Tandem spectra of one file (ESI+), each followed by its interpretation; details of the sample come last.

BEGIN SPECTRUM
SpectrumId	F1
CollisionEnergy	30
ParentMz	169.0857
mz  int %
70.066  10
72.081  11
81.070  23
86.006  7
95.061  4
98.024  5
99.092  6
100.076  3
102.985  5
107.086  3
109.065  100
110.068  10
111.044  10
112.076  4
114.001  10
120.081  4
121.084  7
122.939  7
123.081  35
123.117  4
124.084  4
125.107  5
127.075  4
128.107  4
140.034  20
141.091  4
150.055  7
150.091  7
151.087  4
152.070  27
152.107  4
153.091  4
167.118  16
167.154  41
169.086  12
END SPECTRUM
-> Precursor loses CH2O2 to 123.081, C2H4O2 to 109.065. Small ions: 99.092 C5H11N2+, 98.024 C4H4NO2+, 81.070 C6H9+. No formula scored well. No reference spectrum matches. RT = 11.5 min

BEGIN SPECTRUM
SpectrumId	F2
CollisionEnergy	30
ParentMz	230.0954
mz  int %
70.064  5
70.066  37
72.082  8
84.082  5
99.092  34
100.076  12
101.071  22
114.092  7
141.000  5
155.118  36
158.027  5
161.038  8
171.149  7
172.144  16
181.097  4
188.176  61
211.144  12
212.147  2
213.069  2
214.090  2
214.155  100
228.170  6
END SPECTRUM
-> Small ions: 101.071 C4H9N2O+, 99.092 C5H11N2+. No formula scored well. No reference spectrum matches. RT = 11.5 min

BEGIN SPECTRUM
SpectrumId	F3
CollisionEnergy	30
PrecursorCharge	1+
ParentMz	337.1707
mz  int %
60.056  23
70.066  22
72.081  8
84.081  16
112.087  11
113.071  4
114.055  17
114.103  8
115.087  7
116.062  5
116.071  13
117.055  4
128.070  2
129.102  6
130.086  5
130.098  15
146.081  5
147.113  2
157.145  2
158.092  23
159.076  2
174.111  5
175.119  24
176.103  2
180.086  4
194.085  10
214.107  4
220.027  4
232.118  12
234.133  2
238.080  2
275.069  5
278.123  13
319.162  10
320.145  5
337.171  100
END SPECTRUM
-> Likely formula C12H24N4O7 ([M+H]+, ion C12H25N4O7+). RT = 11.5 min.
Fragment ions: 337.171: C12H25N4O7+ (precursor) | 320.145: C12H22N3O7+ | 319.162: C12H23N4O6+ | 278.123: C11H20NO7+ | 234.133: C10H20NO5+ | 232.118: C10H18NO5+ | 214.107: C10H16NO4+ | 180.086: C6H14NO5+ | 176.103: C6H14N3O3+ | 175.119: C6H15N4O2+ | 159.076: C6H11N2O3+ | 158.092: C6H12N3O2+ | 157.145: C7H17N4+ | 147.113: C6H15N2O2+ | 146.081: C6H12NO3+ | 130.098: C5H12N3O+ | 130.086: C6H12NO2+ | 129.102: C6H13N2O+ | 128.070: C6H10NO2+ | 117.055: C5H9O3+ | 116.071: C5H10NO2+ | 116.062: C9H8+• | 115.087: C5H11N2O+ | 114.103: C5H12N3+ | 114.055: C5H8NO2+ | 113.071: C5H9N2O+ | 112.087: C5H10N3+ | 84.081: C5H10N+ | 72.081: C4H10N+ | 70.066: C4H8N+

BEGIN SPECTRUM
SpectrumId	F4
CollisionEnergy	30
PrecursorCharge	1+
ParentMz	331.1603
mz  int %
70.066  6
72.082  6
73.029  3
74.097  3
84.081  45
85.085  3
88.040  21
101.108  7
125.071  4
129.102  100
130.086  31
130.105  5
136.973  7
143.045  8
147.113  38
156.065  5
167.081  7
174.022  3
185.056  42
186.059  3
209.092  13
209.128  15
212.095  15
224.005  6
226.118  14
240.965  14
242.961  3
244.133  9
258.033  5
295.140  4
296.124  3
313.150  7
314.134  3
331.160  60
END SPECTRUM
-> Likely formula C13H22N4O6 ([M+H]+, ion C13H23N4O6+). RT = 11.5 min.
Fragment ions: 331.160: C13H23N4O6+ (precursor) | 313.150: C13H21N4O5+ | 226.118: C10H16N3O3+ | 209.128: C11H17N2O2+ | 209.092: C10H13N2O3+ | 185.056: C7H9N2O4+ | 167.081: C8H11N2O2+ | 156.065: C7H10NO3+ | 147.113: C6H15N2O2+ | 143.045: C5H7N2O3+ | 130.086: C6H12NO2+ | 129.102: C6H13N2O+ | 101.108: C5H13N2+ | 88.040: C3H6NO2+ | 84.081: C5H10N+ | 72.082: C4H10N+ | 70.066: C4H8N+

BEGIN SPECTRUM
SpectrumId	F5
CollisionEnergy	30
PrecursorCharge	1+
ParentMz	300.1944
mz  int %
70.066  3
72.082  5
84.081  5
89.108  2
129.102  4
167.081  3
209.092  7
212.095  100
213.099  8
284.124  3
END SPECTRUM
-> Small ions: 84.081 C5H10N+, 72.082 C4H10N+. No formula scored well. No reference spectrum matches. RT = 11.5 min

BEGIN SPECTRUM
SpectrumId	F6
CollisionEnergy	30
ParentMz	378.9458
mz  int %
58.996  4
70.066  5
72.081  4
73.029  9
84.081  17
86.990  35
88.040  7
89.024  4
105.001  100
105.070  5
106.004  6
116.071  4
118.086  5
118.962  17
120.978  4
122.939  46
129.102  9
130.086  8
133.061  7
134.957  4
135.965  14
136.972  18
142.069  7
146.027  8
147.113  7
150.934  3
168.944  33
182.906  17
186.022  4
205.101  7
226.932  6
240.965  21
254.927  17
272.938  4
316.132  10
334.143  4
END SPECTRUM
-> Small ions: 147.113 C6H15N2O2+, 118.086 C5H12NO2+, 105.070 C8H9+, 88.040 C3H6NO2+, 84.081 C5H10N+, 73.029 C3H5O2+, 70.066 C4H8N+. Possible markers: 84.081 (lysine or pipecolate immonium). No formula scored well. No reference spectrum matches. RT = 11.6 min

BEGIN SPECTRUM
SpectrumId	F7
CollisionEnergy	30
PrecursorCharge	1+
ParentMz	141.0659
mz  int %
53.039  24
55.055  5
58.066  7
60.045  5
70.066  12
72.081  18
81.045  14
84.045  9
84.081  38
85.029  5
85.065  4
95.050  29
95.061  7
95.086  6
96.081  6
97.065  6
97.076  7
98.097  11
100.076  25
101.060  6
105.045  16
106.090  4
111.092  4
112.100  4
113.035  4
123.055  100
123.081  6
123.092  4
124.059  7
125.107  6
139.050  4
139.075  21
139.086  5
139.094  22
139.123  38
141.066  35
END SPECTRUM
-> Likely formula C6H8N2O2 ([M+H]+, ion C6H9N2O2+). The spectrum may be mixed. RT = 11.6 min

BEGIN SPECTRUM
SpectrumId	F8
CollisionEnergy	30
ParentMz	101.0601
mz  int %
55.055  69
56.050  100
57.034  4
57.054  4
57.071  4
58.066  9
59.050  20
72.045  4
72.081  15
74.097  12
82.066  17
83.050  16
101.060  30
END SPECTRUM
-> Likely formula C5H8O2 ([M+H]+, ion C5H9O2+). RT = 11.6 min

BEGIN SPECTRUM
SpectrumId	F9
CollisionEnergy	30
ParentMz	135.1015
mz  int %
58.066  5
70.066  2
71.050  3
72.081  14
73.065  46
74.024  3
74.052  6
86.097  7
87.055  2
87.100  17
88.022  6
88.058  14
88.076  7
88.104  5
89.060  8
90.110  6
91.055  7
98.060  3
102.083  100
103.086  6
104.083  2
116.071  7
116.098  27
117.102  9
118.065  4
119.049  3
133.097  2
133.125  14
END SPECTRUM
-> Small ions: 89.060 C4H9O2+, 88.076 C4H10NO+, 86.097 C5H12N+, 73.065 C4H9O+, 72.081 C4H10N+. No formula scored well. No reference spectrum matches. RT = 11.6 min

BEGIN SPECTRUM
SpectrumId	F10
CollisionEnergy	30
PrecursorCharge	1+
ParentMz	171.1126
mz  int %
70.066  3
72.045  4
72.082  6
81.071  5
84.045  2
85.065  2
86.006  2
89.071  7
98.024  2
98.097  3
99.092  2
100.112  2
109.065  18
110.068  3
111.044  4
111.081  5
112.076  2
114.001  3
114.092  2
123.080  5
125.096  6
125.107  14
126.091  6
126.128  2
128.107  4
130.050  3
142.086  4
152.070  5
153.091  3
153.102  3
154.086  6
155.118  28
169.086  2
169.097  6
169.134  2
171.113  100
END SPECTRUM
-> Likely formula C8H14N2O2 ([M+H]+, ion C8H15N2O2+). RT = 11.6 min.
Fragment ions: 171.113: C8H15N2O2+ (precursor) | 154.086: C8H12NO2+ | 153.102: C8H13N2O+ | 142.086: C7H12NO2+ | 128.107: C7H14NO+ | 126.091: C7H12NO+ | 125.107: C7H13N2+ | 114.092: C6H12NO+ | 112.076: C6H10NO+ | 111.081: C7H11O+ | 111.044: C6H7O2+ | 109.065: C7H9O+ | 100.112: C6H14N+ | 99.092: C5H11N2+ | 98.097: C6H12N+ | 98.024: C4H4NO2+ | 89.071: C3H9N2O+ | 85.065: C5H9O+ | 84.045: C4H6NO+ | 81.071: C6H9+ | 72.082: C4H10N+ | 72.045: C3H6NO+ | 70.066: C4H8N+

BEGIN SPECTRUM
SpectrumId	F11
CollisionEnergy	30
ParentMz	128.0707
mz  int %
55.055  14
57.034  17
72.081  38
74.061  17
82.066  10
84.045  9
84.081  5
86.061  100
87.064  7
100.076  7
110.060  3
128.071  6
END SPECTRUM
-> Likely formula C6H9NO2 ([M+H]+, ion C6H10NO2+). The spectrum may be mixed. RT = 11.6 min.
Fragment ions: 128.071: C6H10NO2+ (precursor) | 100.076: C5H10NO+ | 86.061: C4H8NO+ | 84.081: C5H10N+ | 84.045: C4H6NO+ | 82.066: C5H8N+ | 74.061: C3H8NO+ | 72.081: C4H10N+ | 57.034: C3H5O+ | 55.055: C4H7+

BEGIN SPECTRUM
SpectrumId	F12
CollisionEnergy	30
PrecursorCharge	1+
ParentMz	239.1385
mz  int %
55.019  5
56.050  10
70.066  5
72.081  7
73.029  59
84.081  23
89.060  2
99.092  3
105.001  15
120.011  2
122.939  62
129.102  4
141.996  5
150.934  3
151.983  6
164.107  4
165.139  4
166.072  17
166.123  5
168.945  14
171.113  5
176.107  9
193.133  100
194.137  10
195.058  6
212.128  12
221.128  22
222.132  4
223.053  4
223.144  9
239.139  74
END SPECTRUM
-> Best ion formula, uncertain: C12H19N2O3+. RT = 11.6 min.
Fragment ions: 239.139: C12H19N2O3+ (precursor) | 221.128: C12H17N2O2+ | 212.128: C11H18NO3+ | 193.133: C11H17N2O+ | 176.107: C11H14NO+ | 171.113: C8H15N2O2+ | 166.123: C10H16NO+ | 164.107: C10H14NO+ | 129.102: C6H13N2O+ | 84.081: C5H10N+ | 73.029: C3H5O2+ | 72.081: C4H10N+ | 70.066: C4H8N+ | 56.050: C3H6N+ | 55.019: C3H3O+

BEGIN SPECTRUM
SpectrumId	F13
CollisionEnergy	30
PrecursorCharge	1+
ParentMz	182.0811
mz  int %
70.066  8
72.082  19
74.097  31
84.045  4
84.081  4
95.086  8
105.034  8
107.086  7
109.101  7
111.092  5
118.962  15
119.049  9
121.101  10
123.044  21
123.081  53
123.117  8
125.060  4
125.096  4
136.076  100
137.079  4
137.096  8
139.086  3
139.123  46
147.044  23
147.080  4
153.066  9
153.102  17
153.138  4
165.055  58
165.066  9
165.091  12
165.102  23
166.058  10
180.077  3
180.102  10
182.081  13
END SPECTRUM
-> [M+H]+ of C9H11NO3; a weak lead is Tyrosine, NC(Cc1ccc(O)cc1)C(=O)O or something close to it. RT = 11.6 min.
Candidates for C9H11NO3 [M+H]+, with the chance of each: 0.41 Tyrosine, NC(Cc1ccc(O)cc1)C(=O)O | 0.59 not listed
Fragment ions: 182.081: C9H12NO3+ (precursor) | 165.055: C9H9O3+ | 147.044: C9H7O2+ | 136.076: C8H10NO+ | 123.081: C8H11O+ | 123.044: C7H7O2+ | 119.049: C8H7O+ | 107.086: C8H11+ | 105.034: C7H5O+ | 95.086: C7H11+ | 84.081: C5H10N+ | 84.045: C4H6NO+ | 70.066: C4H8N+

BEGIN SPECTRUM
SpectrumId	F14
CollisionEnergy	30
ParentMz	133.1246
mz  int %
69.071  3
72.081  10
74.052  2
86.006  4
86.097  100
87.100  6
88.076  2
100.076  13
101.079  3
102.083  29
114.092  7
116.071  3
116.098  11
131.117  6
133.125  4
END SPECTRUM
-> Ion formula C6H15N2O+; adduct and structure open. The selected precursor is its M+2 isotope peak. RT = 11.6 min

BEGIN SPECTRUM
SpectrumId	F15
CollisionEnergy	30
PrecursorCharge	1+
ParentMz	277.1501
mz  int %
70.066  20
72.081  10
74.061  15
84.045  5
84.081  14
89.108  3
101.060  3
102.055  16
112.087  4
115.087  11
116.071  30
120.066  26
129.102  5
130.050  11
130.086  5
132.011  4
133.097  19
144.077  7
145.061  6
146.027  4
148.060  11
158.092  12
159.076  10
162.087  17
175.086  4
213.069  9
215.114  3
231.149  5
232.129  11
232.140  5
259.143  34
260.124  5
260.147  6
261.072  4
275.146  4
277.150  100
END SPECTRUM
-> Likely formula C10H20N4O5 ([M+H]+, ion C10H21N4O5+). Class: Carboxylic acids and derivatives. RT = 11.6 min.
Candidates for C10H20N4O5 [M+H]+, with the chance of each: 0.21 CC(O)C(NC(N)=NCCCC(N)C(=O)O)C(=O)O (in silico) | 0.79 not listed
Fragment ions: 260.124: C10H18N3O5+ | 232.129: C9H18N3O4+ | 215.114: C8H15N4O3+ | 162.087: C5H12N3O3+ | 159.076: C6H11N2O3+ | 158.092: C6H12N3O2+ | 148.060: C5H10NO4+ | 145.061: C5H9N2O3+ | 144.077: C5H10N3O2+ | 133.097: C5H13N2O2+ | 130.086: C6H12NO2+ | 130.050: C5H8NO3+ | 129.102: C6H13N2O+ | 120.066: C4H10NO3+ | 116.071: C5H10NO2+ | 115.087: C5H11N2O+ | 112.087: C5H10N3+ | 102.055: C4H8NO2+ | 101.060: C5H9O2+ | 89.108: C4H13N2+ | 84.081: C5H10N+ | 84.045: C4H6NO+ | 74.061: C3H8NO+ | 72.081: C4H10N+ | 70.066: C4H8N+

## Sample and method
Sample origin: Mus musculus gut microbiota
Instrument: Thermo Q Exactive Orbitrap
Study design: Fecal microbiota from mice were cultured anaerobically with 13C-labelled inulin or 13C-cellulose to trace fiber-derived metabolites. The design pairs each mouse sample across the two fibers, and the culture medium was analysed by stable isotope-resolved metabolomics.
Treatment: 13C-cellulose
Time: 24 h
Material: culture medium of fecal microbiota
Dose: 4 g/L
Method: HILIC positive mode
Data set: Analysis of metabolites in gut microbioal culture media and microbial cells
